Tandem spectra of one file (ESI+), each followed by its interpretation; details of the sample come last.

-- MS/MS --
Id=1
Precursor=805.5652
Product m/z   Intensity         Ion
   184.0712          96
   185.0728          19
   362.1726          16
   479.3265          12 C23H48N2O6P+
   502.3155          53
   502.3407          62
   504.3103          19 C25H47NO7P+
   506.2628           6
   506.3631         121 C26H53NO6P+
   603.5254          56
   663.4320          35 C33H64N2O9P+
   663.4511          22
   746.5105          12
   746.5413          34
   765.4613           8
   787.5859          12
   787.6418          26
   792.6144          16
   802.9953          16
   805.5695         999 precursor
Assignment: A weak lead: PS 36:2, C42H78NO10P, [M+NH4]+. Confidence 0.58. Observed at 7.0 min.

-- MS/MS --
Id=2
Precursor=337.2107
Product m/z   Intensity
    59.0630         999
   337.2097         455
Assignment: Best ion formula, uncertain: C18H29N2O4+. Some main peaks are unassigned, so the spectrum may be mixed. Observed at 7.3 min.

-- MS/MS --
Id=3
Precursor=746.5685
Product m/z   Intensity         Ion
   184.0726         251 C5H15NO4P+
   605.5464         999 C39H73O4+
Assignment: Best ion formula, uncertain: C41H81NO8P+. Class: Glycerophospholipids. Confidence 0.90. Observed at 7.5 min.

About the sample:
Sample origin: Homo sapiens
Method: positive mode QTOF
Clinical group: fatty liver disease (NAFLD)
Material: serum
Time: 12 months
Treatment: subcutaneous leptin
Title: Metabolomics Workbench ST000677 - GNPS - Nonalcoholic steatohepatitis (NASH) changes with S.Q. Leptin administrations
Tags: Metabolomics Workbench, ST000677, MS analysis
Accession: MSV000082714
